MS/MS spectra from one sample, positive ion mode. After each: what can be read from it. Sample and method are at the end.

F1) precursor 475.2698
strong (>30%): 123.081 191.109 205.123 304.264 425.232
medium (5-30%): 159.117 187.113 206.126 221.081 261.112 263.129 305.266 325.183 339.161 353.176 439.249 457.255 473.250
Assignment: Best ion formula, uncertain: C27H39O7+. A better scan would help confirm this. It comes off at 6.2 min.

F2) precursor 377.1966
strong (>30%): 221.081 [C12H13O4+] 239.092 [C12H15O5+]
medium (5-30%): 167.035 [C8H7O4+] 179.034 [C9H7O4+] 179.071 [C10H11O3+] 203.071 [C12H11O3+] 222.085 240.096 275.128 [C16H19O4+] 289.145 [C17H21O4+] 293.138 311.149 [C16H23O6+]
weak (<5%): 155.035 175.076 209.082 [C11H13O4+] 231.065 [C13H11O4+] 249.077 287.128
Assignment: Best ion formula, uncertain: C21H29O6+. Estimated probability 0.64. It comes off at 6.1 min.

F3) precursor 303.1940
strong (>30%): 303.194 [C17H28NaO3+ (precursor)]
medium (5-30%): 191.105 [C10H16NaO2+] 234.123
weak (<5%): 150.066 164.083 175.072 177.054 [C8H10NaO3+] 179.033 181.052 191.033 191.070 [C9H12NaO3+] 201.056 217.120 [C12H18NaO2+] 219.065 233.081 235.127 247.060 287.126
Assignment: C17H28NaO3+; most likely C17H28O3 as [M+Na]+. No structure assigned. Estimated probability 0.83. It comes off at 6.2 min.

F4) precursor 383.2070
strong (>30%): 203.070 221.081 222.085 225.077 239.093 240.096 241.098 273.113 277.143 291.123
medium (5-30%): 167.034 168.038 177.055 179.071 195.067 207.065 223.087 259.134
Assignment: C20H31O7+; most likely C20H30O7 as [M+H]+. No structure assigned. It comes off at 6.1 min.

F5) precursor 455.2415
strong (>30%): 317.100 [C15H18NaO6+] 318.107 455.240 [C25H36NaO6+ (precursor)]
medium (5-30%): 205.123 [C13H17O2+] 289.107 [C14H18NaO5+] 319.112
weak (<5%): 209.045 [C10H9O5+] 217.047 301.178 353.176 386.170 387.179 425.185
Assignment: Best ion formula, uncertain: C25H36NaO6+. Estimated probability 0.59. It comes off at 6.1 min.

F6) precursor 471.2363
strong (>30%): 343.192 [C21H27O4+] 469.257 471.236 [C25H36NaO7+ (precursor)]
medium (5-30%): 179.032 [C7H8NaO4+] 193.122 [C12H17O2+] 221.080 [C10H14NaO4+] 233.085 289.147 293.139 [C16H21O5+] 341.175 [C19H26NaO4+] 344.120 344.193 353.170 383.184 [C21H28NaO5+] 400.191 401.194 [C21H30NaO6+] 453.228 [C25H34NaO6+] 469.230
Assignment: Best ion formula, uncertain: C25H36NaO7+. Another ion of the same compound would help confirm this. Estimated probability 0.76. It comes off at 6.1 min.

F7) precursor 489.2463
strong (>30%): 259.095 [C13H16NaO4+] 453.226 489.246 [C25H38NaO8+ (precursor)]
medium (5-30%): 149.133 [C11H17+] 177.127 [C12H17O+] 205.048 [C9H10NaO4+] 217.121 [C12H18NaO2+] 260.099 340.164 347.177 367.152 383.185 385.165 386.167 435.215 454.230 471.237 [C25H36NaO7+] 472.245
Assignment: C25H38NaO8+; most likely C25H38O8 as [M+Na]+. No structure assigned. Estimated probability 0.71. It comes off at 6.3 min.

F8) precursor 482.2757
strong (>30%): 221.081 223.097 [C12H15O4+] 233.081 [C13H13O4+] 239.094 [C15H13NO2+•] 251.092 [C13H15O5+] 273.112 291.123 [C16H19O5+] 291.159 319.154 333.207 [C20H29O4+] 359.186 377.197 [C21H29O6+]
medium (5-30%): 205.087 [C12H13O3+] 207.103 [C12H15O3+] 263.128 [C15H19O4+] 273.148 309.132 315.197 [C20H27O3+]
Assignment: Best ion formula, uncertain: C25H40NO8+. Another ion of the same compound would help confirm this. Estimated probability 0.78. It comes off at 6.3 min.

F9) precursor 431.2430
strong (>30%): 273.112 [C16H17O4+] 275.129 [C16H19O4+]
medium (5-30%): 177.055 [C10H9O3+] 215.107 [C14H15O2+] 217.087 [C13H13O3+] 233.118 [C14H17O3+] 241.087 [C15H13O3+] 245.117 249.112 [C14H17O4+] 257.117 259.097 [C15H15O4+] 274.116 287.128 [C17H19O4+] 291.123 [C16H19O5+] 327.159 [C20H23O4+] 329.175 [C20H25O4+] 345.171 [C20H25O5+] 347.185 [C20H27O5+]
Assignment: Best ion formula, uncertain: C25H35O6+. A better scan would help confirm this. Estimated probability 0.82. It comes off at 6.2 min.

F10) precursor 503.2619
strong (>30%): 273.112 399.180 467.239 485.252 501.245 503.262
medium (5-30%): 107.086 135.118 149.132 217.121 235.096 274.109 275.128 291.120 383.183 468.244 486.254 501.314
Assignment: Neutral losses: H2O to 485.252. Small ions: 135.118 C10H15+, 107.086 C8H11+. No formula scored well. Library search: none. It comes off at 6.6 min.

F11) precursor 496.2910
strong (>30%): 233.082 [C13H13O4+] 251.092 [C13H15O5+] 273.113 291.123 [C16H19O5+] 319.154 [C18H23O5+] 333.206 [C20H29O4+] 377.195
medium (5-30%): 205.087 [C12H13O3+] 221.082 [C12H13O4+] 245.118 [C15H17O3+] 263.129 [C15H19O4+] 273.149 [C17H21O3+] 274.116 275.164 [C17H23O3+] 277.144 [C16H21O4+] 291.159 [C17H23O4+] 301.143 359.184
Assignment: Best ion formula, uncertain: C26H42NO8+. Another ion of the same compound would help confirm this. Estimated probability 0.84. It comes off at 6.7 min.

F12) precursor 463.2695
strong (>30%): 191.108 [C12H15O2+] 259.098 [C15H15O4+] 443.243 444.247
medium (5-30%): 233.118 [C14H17O3+] 245.118 [C15H17O3+] 247.133 [C15H19O3+] 275.130 [C16H19O4+] 287.130 [C17H19O4+] 289.145 [C17H21O4+] 305.137 328.167 [C20H24O4+•] 329.173 343.193 [C21H27O4+] 359.186 [C21H27O5+] 425.232 445.260 [C26H37O6+] 463.270 [C26H39O7+ (precursor)]
Assignment: C26H39O7+; most likely C26H38O7 as [M+H]+. No structure assigned. Estimated probability 0.83. It comes off at 6.6 min.

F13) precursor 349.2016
strong (>30%): 137.060 [C8H9O2+]
medium (5-30%): 109.066 [C7H9O+] 138.064 191.071 [C11H11O3+] 209.082 [C11H13O4+] 245.117 263.128 [C15H19O4+] 281.139 [C15H21O5+]
weak (<5%): 95.049 135.044 147.081 153.054 179.070 210.085 217.123 264.132 282.143 349.202 [C20H29O5+ (precursor)]
Assignment: C20H29O5+; most likely C20H28O5 as [M+H]+. No structure assigned. Estimated probability 0.86. It comes off at 6.2 min.
Chance of each structure for C20H28O5 [M+H]+: Isocohumulone, CC(C)=CCC(=O)C1(O)C(O)=C(C(=O)C(C)C)C(=O)C1CC=C(C)C: 18% | not listed: 82%

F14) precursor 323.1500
strong (>30%): 139.040 [C7H7O3+] 165.019 [C8H5O4+] 181.050 [C9H9O4+]
medium (5-30%): 127.075 140.044 163.039 [C9H7O3+] 166.022 167.035 [C8H7O4+] 183.028 221.082 [C12H13O4+] 222.083 239.091 [C12H15O5+] 265.108 [C14H17O5+] 305.210
weak (<5%): 137.133 175.079 179.035 182.054
Assignment: C17H23O6+; most likely C17H22O6 as [M+H]+. No structure assigned. Estimated probability 0.80. It comes off at 6.6 min.

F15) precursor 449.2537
strong (>30%): 175.112 [C12H15O+] 217.087 [C13H13O3+] 217.123 [C14H17O2+] 237.149 [C14H21O3+] 271.132 275.129 [C16H19O4+] 289.144 [C17H21O4+] 289.180 [C18H25O3+] 293.139 [C16H21O5+] 307.156 [C17H23O5+] 307.190 [C18H27O4+] 329.174 343.191 [C21H27O4+] 347.185 [C20H27O5+] 361.201 [C21H29O5+] 365.197 [C20H29O6+]
medium (5-30%): 257.117 345.171 [C20H25O5+]
Assignment: Best ion formula, uncertain: C25H37O7+. Estimated probability 0.79. It comes off at 6.1 min.

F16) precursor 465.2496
strong (>30%): 205.086 221.083 [C12H13O4+] 231.140 233.083 [C13H13O4+] 251.094 [C13H15O5+] 273.112 [C16H17O4+] 273.150 [C17H21O3+] 274.116 289.143 291.122 301.182 [C19H25O3+] 319.155 [C18H23O5+] 333.207 [C20H29O4+] 341.177 343.191 [C21H27O4+] 359.185 [C21H27O5+] 377.198 [C21H29O6+]
medium (5-30%): 245.118 [C15H17O3+]
Assignment: Best ion formula, uncertain: C25H37O8+. Estimated probability 0.84. It comes off at 6.4 min.

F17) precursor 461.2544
strong (>30%): 237.150 [C14H21O3+] 303.194 321.208 [C19H29O4+] 343.192 [C21H27O4+] 361.203 [C21H29O5+] 379.211 [C21H31O6+]
medium (5-30%): 231.139 [C15H19O2+] 233.118 [C14H17O3+] 245.081 [C14H13O4+] 275.130 [C16H19O4+] 285.186 [C19H25O2+] 289.142 301.142 307.157 341.175 [C21H25O4+] 359.185 [C21H27O5+] 377.196 461.253 [C26H37O7+ (precursor)]
Assignment: Best ion formula, uncertain: C26H37O7+. Estimated probability 0.84. It comes off at 6.4 min.

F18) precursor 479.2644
strong (>30%): 233.083 [C13H13O4+] 251.092 [C13H15O5+] 273.113 [C16H17O4+] 319.155 [C18H23O5+] 333.204 359.186 [C21H27O5+] 377.197 [C21H29O6+]
medium (5-30%): 205.087 [C12H13O3+] 219.102 [C13H15O3+] 239.092 [C12H15O5+] 245.118 [C15H17O3+] 259.133 273.148 [C17H21O3+] 291.124 [C16H19O5+] 291.160 [C17H23O4+] 313.180 [C20H25O3+] 315.196 [C20H27O3+] 341.174
Assignment: C26H39O8+; most likely C26H38O8 as [M+H]+. No structure assigned. Estimated probability 0.81. It comes off at 6.7 min.

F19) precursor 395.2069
strong (>30%): 149.059 167.034 [C8H7O4+] 169.087 [C9H13O3+] 221.081 [C12H13O4+] 223.097 [C12H15O4+] 235.095 239.092 [C12H15O5+] 275.127 289.146 [C17H21O4+] 293.137 307.156 [C17H23O5+]
medium (5-30%): 175.077 [C11H11O2+] 179.070 [C10H11O3+] 209.081 [C11H13O4+] 215.106 219.067 [C12H11O4+] 235.133 [C14H19O3+] 263.130 [C15H19O4+]
Assignment: Best ion formula, uncertain: C21H31O7+. Estimated probability 0.66. It comes off at 6.1 min.
Chance of each structure for C21H30O7 [M+H]+: 1beta-Methoxydiversifolin 3-O-methyl ether, C=C1C(=O)OC2C=C(C)C3(OC)CC(OC)C(C)(CC(OC(=O)C(C)C)C12)O3: 20% | C=C1COC(=O)C2C=C(C)C3(OC)CC(O)C(C)(CC(OC(=O)C(C)C)C12)O3: 7% | C=C1C(=O)OC2C=C(C)C3(OC)CCC(CO)(CC(OC(=O)C(C)CC)C12)O3: 5% | C=C1COC(=O)C2C=C(C)C3(O)CC(OC)C(C)(CC(OC(=O)C(C)C)C12)O3: 3% | C=C1C(=O)OC2C=C(C)C3(O)CC(OCC)C(C)(CC(OC(=O)C(C)C)C12)O3: 3% | not listed: 62%

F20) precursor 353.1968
strong (>30%): 113.060 [C6H9O2+] 173.097 [C12H13O+] 179.071 [C10H11O3+] 191.107 [C12H15O2+] 195.139 [C12H19O2+] 317.176 [C19H25O4+] 353.196 [C19H29O6+ (precursor)]
medium (5-30%): 139.076 [C8H11O2+] 201.128 [C14H17O+] 219.138 [C14H19O2+] 229.124 245.117 247.133 [C15H19O3+] 265.144 [C15H21O4+] 271.169 289.181 [C18H25O3+] 299.164 335.186 [C19H27O5+]
Assignment: C19H29O6+; most likely C19H28O6 as [M+H]+. No structure assigned. Estimated probability 0.84. It comes off at 6.3 min.

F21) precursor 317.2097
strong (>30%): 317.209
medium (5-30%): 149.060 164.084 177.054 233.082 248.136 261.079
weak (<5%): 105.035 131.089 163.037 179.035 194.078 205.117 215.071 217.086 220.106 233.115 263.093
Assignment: Ion formula C18H30NaO3+; adduct and structure open. Another ion of the same compound would help confirm this. It comes off at 6.5 min.

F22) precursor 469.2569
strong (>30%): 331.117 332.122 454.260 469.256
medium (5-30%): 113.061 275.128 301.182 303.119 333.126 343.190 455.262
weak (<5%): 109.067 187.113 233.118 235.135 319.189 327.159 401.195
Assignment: Best ion formula, uncertain: C26H38NaO6+. It comes off at 6.5 min.

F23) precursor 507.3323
strong (>30%): 125.097 [C8H13O+] 135.118 [C10H15+] 143.108 [C8H15O2+] 189.092 [C12H13O2+] 207.103 [C12H15O3+] 313.182 331.191 [C20H27O4+]
medium (5-30%): 121.103 229.120 243.138 [C16H19O2+] 247.134 [C15H19O3+] 259.134 [C16H19O3+] 275.130 [C16H19O4+] 293.140 [C16H21O5+] 329.210 369.240 405.188 453.301 [C29H41O4+]
Assignment: Best ion formula, uncertain: C29H47O7+. Estimated probability 0.51. It comes off at 6.2 min.

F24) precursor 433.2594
strong (>30%): 221.081 [C12H13O4+] 259.207 [C18H27O+] 261.112 [C15H17O4+] 275.129 [C16H19O4+] 279.124 [C15H19O5+] 399.178 417.189
medium (5-30%): 217.086 [C13H13O3+] 225.077 [C11H13O5+] 271.134 [C17H19O3+] 289.143 [C17H21O4+] 297.134 [C15H21O6+] 307.154 [C17H23O5+] 327.198 [C21H27O3+] 355.190 373.199 400.182 415.250 [C25H35O5+]
Assignment: Best ion formula, uncertain: C25H37O6+. Estimated probability 0.87. It comes off at 6.2 min.

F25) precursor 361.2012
strong (>30%): 207.066 [C11H11O4+] 217.123 [C14H17O2+] 219.065 [C12H11O4+] 221.081 [C12H13O4+] 225.077 [C11H13O5+]
medium (5-30%): 147.081 [C10H11O+] 161.061 [C10H9O2+] 177.054 179.072 [C10H11O3+] 194.082 203.070 [C12H11O3+] 217.086 [C13H13O3+] 235.097 [C13H15O4+] 245.120 259.098 [C15H15O4+] 259.134 [C16H19O3+] 275.129 [C16H19O4+] 361.200 [C21H29O5+ (precursor)]
Assignment: C21H29O5+; most likely C21H28O5 as [M+H]+. No structure assigned. Estimated probability 0.80. It comes off at 6.4 min.

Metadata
Source given for the study: food fermentation metagenome
Mass spectrometer: maXis
Preparation in this study: Standard ethanol extraction; C18 reversed-phase UHPLC, Bruker maXis Impact, positive polarity data-dependent LC-MS/MS.
Food description: Styrian Golding hops pellet
Dose: 10 uL injection
Method: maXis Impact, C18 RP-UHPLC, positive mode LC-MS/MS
Extract: ethanol
Material: Grain_mixtures_zoo_foods_other_plant
Study: GFOP - Food - Plate4 fermented
Repository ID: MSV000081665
